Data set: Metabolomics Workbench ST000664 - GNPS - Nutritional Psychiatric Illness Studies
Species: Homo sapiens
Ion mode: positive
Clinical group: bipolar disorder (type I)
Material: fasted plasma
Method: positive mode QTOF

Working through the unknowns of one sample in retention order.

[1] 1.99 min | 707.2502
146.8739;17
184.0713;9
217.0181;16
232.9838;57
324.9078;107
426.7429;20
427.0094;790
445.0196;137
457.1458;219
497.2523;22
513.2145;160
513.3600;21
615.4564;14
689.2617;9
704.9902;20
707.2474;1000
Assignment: Ranked ion formulas (unconfirmed): C25H49NaO19P+ 0.11. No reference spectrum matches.

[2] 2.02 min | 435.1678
82.9888;29
83.0488;35 C5H7O+
117.0115;89
135.0212;25
147.0190;119
159.0165;46
165.0323;149 C5H10O4P+
183.0406;236
195.0422;34
195.0548;20
215.0824;28
217.0188;21
229.0047;720
253.0924;23
314.9856;120
334.1621;26
361.0940;71
375.0078;56
379.0990;23
379.1118;117
417.3357;49
435.1700;1000 C19H33O7P2+ precursor
Assignment: Likely formula C19H32O7P2 ([M+H]+, ion C19H33O7P2+). Likely class: Benzene and substituted derivatives. A better scan would help confirm this.
Possible structures for C19H32O7P2 [M+H]+ (probability): CC(C)(C)c1ccc(OP2OCC(CO)(COP(O)O)CO2)c(C(C)(C)C)c1 (in silico) (16%); not listed (84%)

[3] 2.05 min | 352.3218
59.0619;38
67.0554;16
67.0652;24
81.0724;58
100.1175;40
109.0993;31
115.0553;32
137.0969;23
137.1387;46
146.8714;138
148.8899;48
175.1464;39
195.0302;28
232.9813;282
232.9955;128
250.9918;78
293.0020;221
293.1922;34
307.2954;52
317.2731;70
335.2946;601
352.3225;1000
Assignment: Tentative composition C22H42NO2+.

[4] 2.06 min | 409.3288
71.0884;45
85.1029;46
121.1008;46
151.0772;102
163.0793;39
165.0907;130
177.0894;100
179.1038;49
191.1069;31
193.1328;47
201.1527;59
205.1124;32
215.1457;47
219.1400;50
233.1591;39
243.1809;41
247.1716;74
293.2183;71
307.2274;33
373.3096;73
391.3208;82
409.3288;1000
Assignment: Mass differences fit H2O to 391.3208, 2 H2O to 373.3096. No formula scored well. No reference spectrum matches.

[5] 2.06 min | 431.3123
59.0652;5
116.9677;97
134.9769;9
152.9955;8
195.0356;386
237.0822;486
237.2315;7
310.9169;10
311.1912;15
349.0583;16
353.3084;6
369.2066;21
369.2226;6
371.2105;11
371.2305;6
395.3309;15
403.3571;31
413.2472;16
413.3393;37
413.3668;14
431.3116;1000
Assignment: Tentative composition C25H44NaO4+. This ion alone may not settle the call.

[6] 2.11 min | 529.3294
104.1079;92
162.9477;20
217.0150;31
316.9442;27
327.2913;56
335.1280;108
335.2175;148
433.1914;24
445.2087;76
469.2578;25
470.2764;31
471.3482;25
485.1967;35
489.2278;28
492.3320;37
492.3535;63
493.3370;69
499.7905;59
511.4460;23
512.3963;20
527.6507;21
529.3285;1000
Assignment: Small ions: 104.1079 C5H14NO+. Commonly read as 104.1079 (choline), though other structures fit. No formula scored well. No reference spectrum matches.

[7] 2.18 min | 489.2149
57.0725;14
129.0100;19
147.0204;161 C5H8O3P+
165.0306;20
175.0162;46 C6H8O4P+
223.0505;15
241.0612;39
244.9929;15
254.9823;12
295.1479;14
321.0273;451 C11H15O7P2+
375.8979;11
377.0903;1000 C15H23O7P2+
433.1516;657
489.2161;557 C23H39O7P2+ precursor
Assignment: Tentative composition C23H39O7P2+. This ion alone may not settle the call.

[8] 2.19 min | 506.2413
147.0210;108 C5H8O3P+
165.0314;13
175.0156;24
223.0526;24
241.0640;24
244.9994;11
271.2049;15
279.1145;27
321.0293;393 C11H15O7P2+
335.1766;50
375.8849;10
377.0916;1000 C15H23O7P2+
433.1537;706 C19H31O7P2+ (C4H11N lost)
489.2154;830 C23H39O7P2+ (NH3 lost)
506.2418;199 C23H42NO7P2+ precursor
Assignment: Likely formula C23H38O7P2 ([M+NH4]+, ion C23H42NO7P2+).
Possible structures for C23H38O7P2 [M+NH4]+ (probability): CC(C)(C)c1cc(C(C)(C)C)c(OP2OCC3(CO2)COP(=O)(O)OC3)c(C(C)(C)C)c1 (in silico) (18%); not listed (82%)
